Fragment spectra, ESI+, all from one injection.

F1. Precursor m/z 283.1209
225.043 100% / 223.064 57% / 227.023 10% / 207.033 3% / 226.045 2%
Likely siloxane background ion. RT = 145 s

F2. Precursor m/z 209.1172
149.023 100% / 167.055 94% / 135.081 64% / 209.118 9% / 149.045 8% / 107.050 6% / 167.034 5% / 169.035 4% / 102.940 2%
Best ion formula, uncertain: C12H17O3+. Possibly formed in the source. Some main peaks are unassigned, so the spectrum may be mixed. The spectrum may be mixed. RT = 159 s

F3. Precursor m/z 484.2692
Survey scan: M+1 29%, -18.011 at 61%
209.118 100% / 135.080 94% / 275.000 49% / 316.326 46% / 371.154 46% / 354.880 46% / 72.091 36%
The ion is C28H38NO6+. This scan alone may not settle the call. Some main peaks are unassigned, so the spectrum may be mixed. RT = 154 s

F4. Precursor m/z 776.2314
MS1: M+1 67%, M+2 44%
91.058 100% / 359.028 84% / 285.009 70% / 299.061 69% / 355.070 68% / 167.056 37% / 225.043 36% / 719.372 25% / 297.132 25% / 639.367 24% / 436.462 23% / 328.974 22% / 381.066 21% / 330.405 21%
Likely siloxane background ion. This scan alone may not settle the call. RT = 146 s

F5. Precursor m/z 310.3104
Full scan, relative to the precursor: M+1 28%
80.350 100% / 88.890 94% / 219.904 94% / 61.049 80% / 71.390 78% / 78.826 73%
Best ion formula, uncertain: C20H40NO+. This scan alone may not settle the call. Some main peaks are unassigned, so the spectrum may be mixed. RT = 148 s

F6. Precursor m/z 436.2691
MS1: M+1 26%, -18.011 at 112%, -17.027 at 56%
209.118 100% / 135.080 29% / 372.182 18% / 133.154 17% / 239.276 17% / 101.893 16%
Best ion formula, uncertain: C24H38NO6+. RT = 148 s.
Peaks:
209.118 C12H17O3+
135.080 C9H11O+

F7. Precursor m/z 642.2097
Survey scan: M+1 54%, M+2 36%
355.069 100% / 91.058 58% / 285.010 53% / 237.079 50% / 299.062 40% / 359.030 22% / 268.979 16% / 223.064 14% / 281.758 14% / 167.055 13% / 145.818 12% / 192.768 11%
Likely siloxane background ion. RT = 142 s

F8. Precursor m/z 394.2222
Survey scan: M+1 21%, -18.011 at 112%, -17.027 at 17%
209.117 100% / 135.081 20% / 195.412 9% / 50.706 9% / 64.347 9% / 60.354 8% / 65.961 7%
Likely Bisphenol A bis(2,3-dihydroxypropyl) ether, CC(C)(c1ccc(OCC(O)CO)cc1)c1ccc(OCC(O)CO)cc1 (C21H28O6, [M+NH4]+). Likely class: Benzene and substituted derivatives. RT = 146 s.
Peaks:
209.117 C12H17O3+ (piece *C(C)(C)c1ccc(OCC(O)CO)cc1)
135.081 C9H11O+
Ranked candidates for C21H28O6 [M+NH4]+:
Bisphenol A bis(2,3-dihydroxypropyl) ether, CC(C)(c1ccc(OCC(O)CO)cc1)c1ccc(OCC(O)CO)cc1 81%
something else 19%

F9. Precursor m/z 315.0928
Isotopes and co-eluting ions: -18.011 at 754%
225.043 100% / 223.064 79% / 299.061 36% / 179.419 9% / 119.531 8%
Likely siloxane background ion. RT = 148 s

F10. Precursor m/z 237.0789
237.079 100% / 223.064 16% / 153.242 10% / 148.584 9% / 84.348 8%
Likely siloxane background ion. This scan alone may not settle the call. RT = 147 s

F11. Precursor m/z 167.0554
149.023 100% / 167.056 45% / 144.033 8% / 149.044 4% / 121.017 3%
Best ion formula, uncertain: C5H11O6+. This spectrum alone may not be enough to confirm it. Some main peaks are unassigned, so the spectrum may be mixed. The spectrum may be mixed. RT = 150 s

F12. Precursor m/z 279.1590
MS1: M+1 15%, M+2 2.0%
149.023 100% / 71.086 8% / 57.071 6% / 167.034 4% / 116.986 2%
Tentatively MEHP, CCCCC(CC)COC(=O)c1ccccc1C(=O)O or a related isomer (C16H22O4, [M+H]+). Likely class: Benzene and substituted derivatives. RT = 152 s.
Peaks:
149.023 C8H5O3+
71.086 C5H11+
57.071 C4H9+
Ranked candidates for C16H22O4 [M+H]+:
MEHP, CCCCC(CC)COC(=O)c1ccccc1C(=O)O 42%
Octyl hydrogen phthalate, CCCCCCCCOC(=O)c1ccccc1C(=O)O 4%
something else 54%

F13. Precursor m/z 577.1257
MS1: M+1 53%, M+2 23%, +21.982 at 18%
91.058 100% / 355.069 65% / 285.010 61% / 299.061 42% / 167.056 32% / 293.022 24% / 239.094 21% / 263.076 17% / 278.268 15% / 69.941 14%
Likely siloxane background ion. RT = 143 s

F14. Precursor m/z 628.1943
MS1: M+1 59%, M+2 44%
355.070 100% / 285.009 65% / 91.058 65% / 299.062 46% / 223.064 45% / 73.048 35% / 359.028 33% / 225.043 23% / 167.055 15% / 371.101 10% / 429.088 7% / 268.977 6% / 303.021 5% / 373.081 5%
Likely siloxane background ion. RT = 144 s

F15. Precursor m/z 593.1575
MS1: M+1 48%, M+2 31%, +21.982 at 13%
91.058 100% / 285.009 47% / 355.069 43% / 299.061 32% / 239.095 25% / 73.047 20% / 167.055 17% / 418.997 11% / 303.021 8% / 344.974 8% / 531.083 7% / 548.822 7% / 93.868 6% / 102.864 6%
Likely siloxane background ion. RT = 147 s

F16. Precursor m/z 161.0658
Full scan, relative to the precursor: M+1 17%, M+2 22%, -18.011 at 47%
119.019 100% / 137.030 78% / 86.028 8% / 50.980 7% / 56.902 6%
Likely magnesium adduct ion: MgC5H13O4+. This scan alone may not settle the call. RT = 144 s

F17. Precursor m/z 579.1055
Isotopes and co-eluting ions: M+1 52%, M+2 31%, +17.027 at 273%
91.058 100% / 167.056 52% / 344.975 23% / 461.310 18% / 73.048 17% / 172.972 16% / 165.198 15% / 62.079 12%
Likely siloxane background ion. This scan alone may not settle the call. RT = 153 s

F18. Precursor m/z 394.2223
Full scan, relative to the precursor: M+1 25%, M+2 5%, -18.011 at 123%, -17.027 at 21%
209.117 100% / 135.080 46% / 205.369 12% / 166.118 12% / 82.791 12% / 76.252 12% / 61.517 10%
Likely Bisphenol A bis(2,3-dihydroxypropyl) ether, CC(C)(c1ccc(OCC(O)CO)cc1)c1ccc(OCC(O)CO)cc1 (C21H28O6, [M+NH4]+). RT = 156 s.
Peaks:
209.117 C12H17O3+ (piece *C(C)(C)c1ccc(OCC(O)CO)cc1)
135.080 C9H11O+
Ranked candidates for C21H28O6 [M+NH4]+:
Bisphenol A bis(2,3-dihydroxypropyl) ether, CC(C)(c1ccc(OCC(O)CO)cc1)c1ccc(OCC(O)CO)cc1 81%
something else 19%

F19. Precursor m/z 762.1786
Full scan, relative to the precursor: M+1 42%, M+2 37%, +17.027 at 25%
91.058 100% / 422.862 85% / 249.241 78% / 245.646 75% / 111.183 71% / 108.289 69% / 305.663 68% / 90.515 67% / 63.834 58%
Likely siloxane background ion. This scan alone may not settle the call. RT = 143 s

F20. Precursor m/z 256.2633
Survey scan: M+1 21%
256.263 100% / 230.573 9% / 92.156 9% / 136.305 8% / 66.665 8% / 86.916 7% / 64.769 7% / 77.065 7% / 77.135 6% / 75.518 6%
Best ion formula, uncertain: C16H34NO+. This scan alone may not settle the call. RT = 149 s

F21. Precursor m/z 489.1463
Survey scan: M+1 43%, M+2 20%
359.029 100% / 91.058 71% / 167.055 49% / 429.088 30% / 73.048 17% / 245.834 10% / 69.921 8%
Likely siloxane background ion. RT = 143 s

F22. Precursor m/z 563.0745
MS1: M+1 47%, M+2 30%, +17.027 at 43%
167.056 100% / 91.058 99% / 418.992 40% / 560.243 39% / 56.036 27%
Likely siloxane background ion. This scan alone may not settle the call. RT = 155 s

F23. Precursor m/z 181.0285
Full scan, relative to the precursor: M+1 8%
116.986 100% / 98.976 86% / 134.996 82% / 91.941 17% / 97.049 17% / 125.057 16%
Likely inorganic or metal-containing ion. RT = 158 s

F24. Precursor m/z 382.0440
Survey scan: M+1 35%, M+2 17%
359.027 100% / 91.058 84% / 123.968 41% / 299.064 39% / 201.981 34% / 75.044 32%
Likely siloxane background ion. RT = 143 s

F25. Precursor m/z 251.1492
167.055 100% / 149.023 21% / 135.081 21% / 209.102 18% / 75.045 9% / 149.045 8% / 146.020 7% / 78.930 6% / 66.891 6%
No annotation. The spectrum may be mixed. RT = 152 s

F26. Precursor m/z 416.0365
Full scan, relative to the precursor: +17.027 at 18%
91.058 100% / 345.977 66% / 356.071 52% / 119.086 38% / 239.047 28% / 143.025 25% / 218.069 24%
Ranked ion formulas (unconfirmed): C18H14N3O5S2+, score 0.14. RT = 152 s

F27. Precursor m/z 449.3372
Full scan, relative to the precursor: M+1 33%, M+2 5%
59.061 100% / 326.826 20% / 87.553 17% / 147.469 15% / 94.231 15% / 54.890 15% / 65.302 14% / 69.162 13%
Best ion formula, uncertain: C26H45N2O4+. This scan alone may not settle the call. Some main peaks are unassigned, so the spectrum may be mixed. RT = 156 s

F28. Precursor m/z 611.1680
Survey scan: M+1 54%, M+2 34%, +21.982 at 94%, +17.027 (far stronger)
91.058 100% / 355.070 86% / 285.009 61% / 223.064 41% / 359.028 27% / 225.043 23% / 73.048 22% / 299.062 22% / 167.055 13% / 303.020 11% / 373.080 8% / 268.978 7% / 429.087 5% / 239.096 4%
Likely siloxane background ion. RT = 144 s

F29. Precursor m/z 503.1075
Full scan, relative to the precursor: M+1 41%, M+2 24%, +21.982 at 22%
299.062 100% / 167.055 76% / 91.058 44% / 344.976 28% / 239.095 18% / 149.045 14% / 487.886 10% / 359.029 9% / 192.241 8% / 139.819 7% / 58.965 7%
Likely siloxane background ion. RT = 151 s

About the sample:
Source: Homo sapiens
Mass spectrometer: Thermo Scientific Q Exactive Orbitrap
Sample: treatment: intracerebroventricular transplantation of allogeneic neural stem cells; material: cerebrospinal fluid; clinical group: secondary progressive multiple sclerosis; time: 6 months after transplantation; method: lipidomics positive mode; time group: FU6
Project: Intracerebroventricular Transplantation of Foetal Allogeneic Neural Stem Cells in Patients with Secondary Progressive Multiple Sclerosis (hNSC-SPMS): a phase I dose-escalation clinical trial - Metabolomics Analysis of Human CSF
